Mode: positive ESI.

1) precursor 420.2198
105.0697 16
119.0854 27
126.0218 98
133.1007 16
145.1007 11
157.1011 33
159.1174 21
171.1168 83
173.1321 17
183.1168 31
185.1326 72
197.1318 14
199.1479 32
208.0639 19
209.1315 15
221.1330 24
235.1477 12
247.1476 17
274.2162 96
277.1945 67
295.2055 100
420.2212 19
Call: Candidate ion formulas, none certain: C23H34NO4S+ (score 0.88, explains 93%). If right, neutral C23H33NO4S, [M+H]+. Assuming C23H34NO4S+: assigned ions: 295.2055 C21H27O+, 277.1945 C21H25+, 274.2162 C18H28NO+, 235.1477 C18H19+, 221.1330 C17H17+, 209.1315 C16H17+, 208.0639 C7H14NO4S+, 199.1479 C15H19+, 197.1318 C15H17+, 185.1326 C14H17+, 183.1168 C14H15+, 173.1321 C13H17+, 171.1168 C13H15+, 159.1174 C12H15+, 157.1011 C12H13+, 145.1007 C11H13+, 133.1007 C10H13+, 126.0218 C2H8NO3S+, 119.0854 C9H11+, 105.0697 C8H9+. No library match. Observed at 247 s.

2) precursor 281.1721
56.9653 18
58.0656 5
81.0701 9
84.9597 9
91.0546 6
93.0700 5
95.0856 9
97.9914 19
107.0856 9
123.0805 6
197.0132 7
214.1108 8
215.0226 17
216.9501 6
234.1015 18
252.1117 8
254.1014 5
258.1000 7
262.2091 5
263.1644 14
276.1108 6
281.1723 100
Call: Tentative composition C14H26NaO4+. This ion alone may not settle the call. Observed at 231 s.

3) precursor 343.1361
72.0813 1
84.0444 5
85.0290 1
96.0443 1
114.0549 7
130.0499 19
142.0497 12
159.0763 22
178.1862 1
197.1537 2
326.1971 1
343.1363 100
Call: Small ions: 159.0763 C6H11N2O3+, 142.0497 C6H8NO3+, 130.0499 C5H8NO3+, 114.0549 C5H8NO2+, 84.0444 C4H6NO+. Candidate ion formulas, none certain: C12H19N6O6+ (score 0.19, explains 86%). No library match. Observed at 171 s.

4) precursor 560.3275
56.0499 27
69.0337 14 C4H5O+
72.0810 42
74.0603 100
83.0492 10 C5H7O+
84.0445 26
84.0809 23
87.0441 42 C4H7O2+
89.0597 98 C4H9O2+
99.0440 38 C5H7O2+
111.0439 21 C6H7O2+
118.0862 10
125.0597 10 C7H9O2+
129.0658 25
129.1020 22
133.0858 61 C6H13O3+
145.0971 9
155.0701 19 C8H11O3+
171.0763 25
177.1118 11 C8H17O4+
189.0867 16
217.0823 12
Call: Tentative composition C24H50NO13+. (p = 0.74). Observed at 170 s.

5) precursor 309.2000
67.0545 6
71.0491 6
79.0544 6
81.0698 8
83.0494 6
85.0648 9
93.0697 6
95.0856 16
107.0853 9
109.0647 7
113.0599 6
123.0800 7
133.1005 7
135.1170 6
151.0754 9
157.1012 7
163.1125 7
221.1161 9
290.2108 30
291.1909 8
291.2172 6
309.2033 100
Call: Small ions: 135.1170 C10H15+, 123.0800 C8H11O+, 109.0647 C7H9O+, 107.0853 C8H11+, 95.0856 C7H11+, 93.0697 C7H9+, 85.0648 C5H9O+, 83.0494 C5H7O+, 81.0698 C6H9+, 79.0544 C6H7+, 71.0491 C4H7O+, 67.0545 C5H7+. No formula scored well. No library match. Observed at 251 s.

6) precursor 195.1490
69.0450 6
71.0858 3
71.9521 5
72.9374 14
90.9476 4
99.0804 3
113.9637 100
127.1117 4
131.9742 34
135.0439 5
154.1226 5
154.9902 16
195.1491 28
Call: Tentative composition C11H19N2O+. Some main peaks are unassigned, so the spectrum may be mixed. Observed at 169 s.

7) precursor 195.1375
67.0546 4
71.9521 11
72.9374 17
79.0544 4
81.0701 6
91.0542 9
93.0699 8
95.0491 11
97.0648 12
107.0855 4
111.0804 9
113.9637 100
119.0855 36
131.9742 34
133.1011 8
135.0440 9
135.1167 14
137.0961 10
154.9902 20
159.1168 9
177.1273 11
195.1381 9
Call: Composition C12H19O2+; not identified further. Some main peaks are unassigned, so the spectrum may be mixed. Observed at 247 s.

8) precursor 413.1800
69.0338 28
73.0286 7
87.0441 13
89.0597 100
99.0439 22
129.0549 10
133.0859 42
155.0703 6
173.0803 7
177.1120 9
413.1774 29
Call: Candidate ion formulas, none certain: C20H29O9+ (score 0.87, explains 89%). If right, neutral C20H28O9, [M+H]+. Assuming C20H29O9+: assigned ions: 177.1120 C8H17O4+, 173.0803 C8H13O4+, 155.0703 C8H11O3+, 133.0859 C6H13O3+, 129.0549 C6H9O3+, 99.0439 C5H7O2+, 89.0597 C4H9O2+, 87.0441 C4H7O2+, 73.0286 C3H5O2+, 69.0338 C4H5O+. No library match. Observed at 191 s.

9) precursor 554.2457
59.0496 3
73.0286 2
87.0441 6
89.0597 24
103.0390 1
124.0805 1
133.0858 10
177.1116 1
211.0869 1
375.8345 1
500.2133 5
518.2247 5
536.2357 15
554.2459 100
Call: Losses from the precursor: H2O to 536.2357, 2 H2O to 518.2247, 3 H2O to 500.2133. Candidate ion formulas, none certain: C23H40NO14+ (score 0.67, explains 88%). Assuming C23H40NO14+: fragment formulas: 536.2357 C23H38NO13+, 518.2247 C23H36NO12+, 500.2133 C23H34NO11+, 177.1116 C8H17O4+, 133.0858 C6H13O3+, 103.0390 C4H7O3+, 89.0597 C4H9O2+, 87.0441 C4H7O2+, 73.0286 C3H5O2+, 59.0496 C3H7O+. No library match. Observed at 251 s.

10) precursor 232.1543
105.0699 100 C8H9+
106.0732 17
127.0726 8
139.0726 20
Call: Tentative composition C11H22NO4+. This ion alone may not settle the call. (p = 0.89). Observed at 167 s.

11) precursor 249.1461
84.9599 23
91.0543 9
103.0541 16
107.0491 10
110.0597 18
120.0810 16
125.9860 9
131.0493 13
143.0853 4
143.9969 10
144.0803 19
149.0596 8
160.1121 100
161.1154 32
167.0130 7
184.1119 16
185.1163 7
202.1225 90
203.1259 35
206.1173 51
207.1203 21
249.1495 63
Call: No formula scored well. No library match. Observed at 240 s.

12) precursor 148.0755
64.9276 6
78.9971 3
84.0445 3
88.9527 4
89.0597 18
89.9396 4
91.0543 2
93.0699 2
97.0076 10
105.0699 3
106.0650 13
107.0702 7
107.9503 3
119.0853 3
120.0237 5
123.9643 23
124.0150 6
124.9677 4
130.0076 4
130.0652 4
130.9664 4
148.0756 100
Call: Composition C9H10NO+; not identified further. Observed at 180 s.

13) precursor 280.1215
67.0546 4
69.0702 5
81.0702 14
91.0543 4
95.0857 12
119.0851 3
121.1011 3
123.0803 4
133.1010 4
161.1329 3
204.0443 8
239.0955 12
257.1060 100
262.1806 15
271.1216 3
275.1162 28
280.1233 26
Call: Small ions: 95.0857 C7H11+, 81.0702 C6H9+. No formula scored well. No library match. Observed at 255 s.

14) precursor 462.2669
81.0700 11 C6H9+
105.0698 11 C8H9+
119.0855 10 C9H11+
121.1012 9 C9H13+
126.0219 100 C2H8NO3S+
133.1011 12 C10H13+
145.1012 12 C11H13+
147.1167 15 C11H15+
157.1012 9 C12H13+
159.1168 33 C12H15+
161.1324 28 C12H17+
173.1324 10 C13H17+
175.1481 11 C13H19+
185.1324 17 C14H17+
199.1479 24 C15H19+
208.0637 23 C7H14NO4S+
209.1324 11 C16H17+
213.1637 19 C16H21+
227.1434 9 C16H19O+
319.2417 23 C24H31+
337.2523 34 C24H33O+
462.2670 39 C26H40NO4S+ precursor
Call: Tentative composition C26H40NO4S+. Possibly formed in the source. (p = 0.64). Observed at 219 s.

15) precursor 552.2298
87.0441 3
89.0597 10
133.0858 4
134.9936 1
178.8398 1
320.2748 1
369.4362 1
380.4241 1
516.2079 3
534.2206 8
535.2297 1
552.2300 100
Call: Losses from the precursor: H2O to 534.2206, 2 H2O to 516.2079. Small ions: 133.0858 C6H13O3+, 89.0597 C4H9O2+, 87.0441 C4H7O2+. No formula scored well. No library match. Observed at 229 s.

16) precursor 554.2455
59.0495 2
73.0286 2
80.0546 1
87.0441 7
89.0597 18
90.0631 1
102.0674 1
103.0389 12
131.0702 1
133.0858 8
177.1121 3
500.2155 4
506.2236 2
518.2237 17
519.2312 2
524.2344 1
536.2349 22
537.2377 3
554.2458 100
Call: Losses from the precursor: H2O to 536.2349, 2 H2O to 518.2237, 3 H2O to 500.2155. Candidate ion formulas, none certain: C23H40NO14+ (score 0.74, explains 82%). If right, neutral C23H39NO14, [M+H]+. Assuming C23H40NO14+: main product ions: 536.2349 C23H38NO13+, 524.2344 C22H38NO13+, 518.2237 C23H36NO12+, 506.2236 C22H36NO12+, 177.1121 C8H17O4+, 133.0858 C6H13O3+, 131.0702 C6H11O3+, 103.0389 C4H7O3+, 89.0597 C4H9O2+, 87.0441 C4H7O2+, 73.0286 C3H5O2+, 59.0495 C3H7O+. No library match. Observed at 220 s.

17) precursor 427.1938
59.0496 6 C3H7O+
87.0443 3 C4H7O2+
89.0597 15 C4H9O2+
92.0526 3
115.8623 3
133.0862 5 C6H13O3+
157.8928 3
196.1365 3
202.1089 3
223.9433 3
232.9289 4
234.0317 3
427.1917 100 C19H32NaO9+ precursor
Call: Tentative composition C19H32NaO9+. The call may need more than this one scan. (p = 0.68). Observed at 236 s.

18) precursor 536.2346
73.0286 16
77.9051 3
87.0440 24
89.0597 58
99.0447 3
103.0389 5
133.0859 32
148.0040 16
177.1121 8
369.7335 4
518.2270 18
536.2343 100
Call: Small ions: 133.0859 C6H13O3+, 103.0389 C4H7O3+, 99.0447 C5H7O2+, 89.0597 C4H9O2+, 87.0440 C4H7O2+, 73.0286 C3H5O2+. No formula scored well. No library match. Observed at 254 s.

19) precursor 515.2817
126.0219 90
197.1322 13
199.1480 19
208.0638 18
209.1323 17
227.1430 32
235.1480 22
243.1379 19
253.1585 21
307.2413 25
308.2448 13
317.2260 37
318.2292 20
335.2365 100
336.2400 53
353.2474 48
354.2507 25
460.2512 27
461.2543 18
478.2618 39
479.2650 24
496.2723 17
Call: No formula scored well. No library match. Observed at 229 s.

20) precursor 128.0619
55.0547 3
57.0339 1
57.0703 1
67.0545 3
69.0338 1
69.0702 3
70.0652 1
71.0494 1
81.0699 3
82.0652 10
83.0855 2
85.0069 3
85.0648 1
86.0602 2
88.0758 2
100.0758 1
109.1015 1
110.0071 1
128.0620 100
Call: Small ions: 67.0545 C5H7+. No formula scored well. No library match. Observed at 246 s.

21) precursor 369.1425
67.0545 6 C5H7+
81.0697 7 C6H9+
85.0649 7 C5H9O+
95.0852 6 C7H11+
109.1008 5 C8H13+
119.0855 8 C9H11+
126.0218 69
131.0859 5 C10H11+
133.1008 27 C10H13+
171.1168 5 C13H15+
183.1173 39 C14H15+
197.1326 10 C15H17+
199.1468 5
201.1629 22 C15H21+
208.0634 17
210.1402 9
215.1780 5
225.1638 100 C17H21+
226.1670 36
243.1749 66
244.1770 18
337.1142 33
Call: Tentative composition C18H22N2NaO5+. This ion alone may not settle the call. (p = 0.67). Observed at 243 s.

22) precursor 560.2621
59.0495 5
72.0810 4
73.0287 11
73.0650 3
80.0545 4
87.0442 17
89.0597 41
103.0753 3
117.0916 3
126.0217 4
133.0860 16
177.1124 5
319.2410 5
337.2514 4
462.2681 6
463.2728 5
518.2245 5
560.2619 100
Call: Small ions: 133.0860 C6H13O3+, 103.0753 C5H11O2+, 89.0597 C4H9O2+, 87.0442 C4H7O2+, 73.0650 C4H9O+, 73.0287 C3H5O2+, 72.0810 C4H10N+, 59.0495 C3H7O+. No formula scored well. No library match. Observed at 249 s.

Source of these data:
Organism or sample type: Mus musculus
Mass spectrometer: Q Exactive
Method: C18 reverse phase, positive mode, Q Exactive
Material: serum
Extract: methanol-water (4:1)
Strain: C57BL/6N
Treatment: sleep deprivation
Dataset: ONR Primary - plasma
